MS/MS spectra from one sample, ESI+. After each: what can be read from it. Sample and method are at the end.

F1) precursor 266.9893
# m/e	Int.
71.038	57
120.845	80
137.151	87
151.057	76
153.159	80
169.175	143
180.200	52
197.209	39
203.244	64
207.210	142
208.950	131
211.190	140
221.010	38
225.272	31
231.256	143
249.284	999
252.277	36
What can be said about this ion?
Reads as inorganic or metal-containing ion. This scan alone may not settle the call. Confidence 0.78. Retention 64.7 min.

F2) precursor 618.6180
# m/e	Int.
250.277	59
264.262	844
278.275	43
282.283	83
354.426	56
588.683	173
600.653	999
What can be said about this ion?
Composition C41H80NO2+; not identified further. This scan alone may not settle the call. Much of the strong signal is not assigned to this ion. Retention 64.8 min.

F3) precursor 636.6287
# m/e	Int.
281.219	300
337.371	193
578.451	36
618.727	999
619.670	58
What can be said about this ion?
Best ion formula, uncertain: C41H82NO3+. Much of the strong signal is not assigned to this ion. Retention 64.8 min.

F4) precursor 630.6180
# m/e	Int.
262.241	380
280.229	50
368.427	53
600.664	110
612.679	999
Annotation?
Reads as inorganic or metal-containing ion. Confidence 0.80. Retention 64.8 min.

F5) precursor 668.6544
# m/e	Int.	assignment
95.085	85	C7H11+
97.101	39
109.101	62	C8H13+
121.101	36
252.269	119	C17H34N+
264.269	741	C18H34N+
265.253	246	C18H33O+
270.279	93	C17H36NO+
282.279	999	C18H36NO+
283.263	128	C18H35O2+
300.290	813	C18H38NO2+
311.295	146	C20H39O2+
318.300	212	C18H40NO3+
368.389	370	C24H50NO+
392.389	30
632.634	213	C42H82NO2+ loss of 2 H2O
650.645	393	C42H84NO3+ loss of H2O
668.656	93	C42H86NO4+ precursor
What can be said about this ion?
Likely the lipid Cer 42:0;O3 (C42H85NO4, [M+H]+). Confidence 0.74. Retention 64.8 min.

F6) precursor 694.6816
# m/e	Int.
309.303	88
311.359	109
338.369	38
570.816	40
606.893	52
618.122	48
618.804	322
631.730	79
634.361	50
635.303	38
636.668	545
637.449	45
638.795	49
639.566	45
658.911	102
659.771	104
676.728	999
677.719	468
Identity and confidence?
Reads as inorganic or metal-containing ion. Confidence 0.65. Retention 64.9 min.

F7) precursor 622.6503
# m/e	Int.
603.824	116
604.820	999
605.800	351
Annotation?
Composition C41H84NO2+; not identified further. This scan alone may not settle the call. Retention 65.0 min.

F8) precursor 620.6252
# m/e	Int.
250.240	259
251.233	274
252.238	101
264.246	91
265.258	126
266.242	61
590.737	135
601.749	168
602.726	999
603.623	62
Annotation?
Best ion formula, uncertain: C41H80NO2+. The selected precursor is its M+2 isotope peak. Retention 65.0 min.

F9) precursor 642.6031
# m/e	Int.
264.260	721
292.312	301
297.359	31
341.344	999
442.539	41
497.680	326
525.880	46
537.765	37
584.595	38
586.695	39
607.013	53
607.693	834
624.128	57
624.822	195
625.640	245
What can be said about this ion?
Best ion formula, uncertain: C39H80NO5+. Much of the strong signal is not assigned to this ion. Retention 65.2 min.

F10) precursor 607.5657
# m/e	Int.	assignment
95.085	285	C7H11+
96.089	9
97.101	157	C7H13+
109.101	219	C8H13+
111.117	88	C8H15+
123.117	131	C9H15+
125.133	22	C9H17+
137.133	68	C10H17+
151.148	32	C11H19+
165.164	17	C12H21+
179.180	10
249.258	43	C18H33+
267.268	150	C18H35O+
268.272	11
607.566	999	C39H75O4+ precursor
What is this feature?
Composition C39H75O4+; not identified further. Confidence 1.00. Retention 65.2 min.

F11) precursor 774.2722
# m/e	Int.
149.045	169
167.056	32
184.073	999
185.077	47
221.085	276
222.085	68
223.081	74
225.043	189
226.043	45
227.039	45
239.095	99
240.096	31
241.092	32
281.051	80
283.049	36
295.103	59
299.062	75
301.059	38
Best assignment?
Reads as siloxane background ion. Confidence 0.95. Retention 65.3 min.

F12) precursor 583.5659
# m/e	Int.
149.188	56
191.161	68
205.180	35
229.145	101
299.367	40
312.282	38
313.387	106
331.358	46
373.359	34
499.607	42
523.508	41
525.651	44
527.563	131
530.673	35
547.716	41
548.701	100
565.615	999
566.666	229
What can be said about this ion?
Best ion formula, uncertain: C37H75O4+. This scan alone may not settle the call. Retention 65.4 min.

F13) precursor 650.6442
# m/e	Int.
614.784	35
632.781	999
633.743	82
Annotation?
Best ion formula, uncertain: C42H84NO3+. Much of the strong signal is not assigned to this ion. Retention 65.5 min.

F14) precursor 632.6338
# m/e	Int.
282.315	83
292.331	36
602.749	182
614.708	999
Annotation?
Best ion formula, uncertain: C42H82NO2+. This scan alone may not settle the call. Much of the strong signal is not assigned to this ion. Retention 65.5 min.

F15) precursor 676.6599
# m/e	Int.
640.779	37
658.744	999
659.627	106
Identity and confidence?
Composition C44H86NO3+; not identified further. This scan alone may not settle the call. Much of the strong signal is not assigned to this ion. Retention 65.6 min.

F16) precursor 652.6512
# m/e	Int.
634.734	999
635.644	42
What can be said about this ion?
Reads as inorganic or metal-containing ion. Confidence 0.65. Retention 65.7 min.

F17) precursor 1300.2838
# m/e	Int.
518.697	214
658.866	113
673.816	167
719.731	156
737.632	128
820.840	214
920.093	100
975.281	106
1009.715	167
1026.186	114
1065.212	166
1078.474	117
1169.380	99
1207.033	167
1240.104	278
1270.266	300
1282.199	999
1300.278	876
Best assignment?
Best ion formula, uncertain: C84H167N2O6+. Another ion of the same compound would help confirm this. Much of the strong signal is not assigned to this ion. Retention 65.8 min.

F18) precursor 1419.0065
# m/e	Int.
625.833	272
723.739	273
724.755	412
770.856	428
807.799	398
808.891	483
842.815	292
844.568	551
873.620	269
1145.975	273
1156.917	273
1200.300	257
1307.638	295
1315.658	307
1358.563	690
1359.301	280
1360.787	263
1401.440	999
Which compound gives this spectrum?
Best ion formula, uncertain: C77H146NO17P2+. Much of the strong signal is not assigned to this ion. Retention 65.9 min.

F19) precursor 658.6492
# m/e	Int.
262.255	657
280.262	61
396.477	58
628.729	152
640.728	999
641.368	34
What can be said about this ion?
Composition C44H84NO2+; not identified further. This scan alone may not settle the call. Much of the strong signal is not assigned to this ion. Retention 66.1 min.

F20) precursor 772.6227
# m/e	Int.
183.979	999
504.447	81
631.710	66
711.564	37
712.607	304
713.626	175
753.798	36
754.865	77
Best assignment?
A weak lead: PC O-36:2, C44H86NO7P, [M+H]+. This scan alone may not settle the call. Confidence 0.68. Retention 66.3 min.

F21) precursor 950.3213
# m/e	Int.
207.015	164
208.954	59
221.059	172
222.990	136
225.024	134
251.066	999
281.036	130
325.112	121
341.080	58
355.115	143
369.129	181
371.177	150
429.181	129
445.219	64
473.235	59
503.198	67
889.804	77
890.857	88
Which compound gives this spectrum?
Reads as siloxane background ion. This scan alone may not settle the call. Confidence 0.93. Retention 66.3 min.

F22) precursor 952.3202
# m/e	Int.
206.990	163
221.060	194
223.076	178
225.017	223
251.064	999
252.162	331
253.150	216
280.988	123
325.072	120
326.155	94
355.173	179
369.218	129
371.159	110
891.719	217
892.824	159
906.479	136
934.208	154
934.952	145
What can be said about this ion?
Reads as siloxane background ion. This scan alone may not settle the call. Confidence 0.93. Retention 66.3 min.

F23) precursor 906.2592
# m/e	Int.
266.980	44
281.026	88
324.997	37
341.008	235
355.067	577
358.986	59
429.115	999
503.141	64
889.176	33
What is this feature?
Reads as siloxane background ion. This scan alone may not settle the call. Confidence 0.93. Retention 66.4 min.

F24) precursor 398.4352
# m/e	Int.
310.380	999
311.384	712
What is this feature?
Composition C26H56NO+; not identified further. This scan alone may not settle the call. Much of the strong signal is not assigned to this ion. Retention 66.5 min.

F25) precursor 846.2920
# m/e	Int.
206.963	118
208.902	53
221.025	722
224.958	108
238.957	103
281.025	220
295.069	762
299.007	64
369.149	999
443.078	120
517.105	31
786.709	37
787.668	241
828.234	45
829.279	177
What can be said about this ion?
Reads as siloxane background ion. This scan alone may not settle the call. Confidence 0.93. Retention 66.5 min.

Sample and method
Source: Homo sapiens
Instrument: LTQ Orbitrap Velos
Sample metadata: material: primary lung fibroblasts; time: 36 h; treatment: icMERS-CoV infection; method: lipidomics LC-MS/MS, positive mode, HSS T3, LTQ Orbitrap Velos
Project: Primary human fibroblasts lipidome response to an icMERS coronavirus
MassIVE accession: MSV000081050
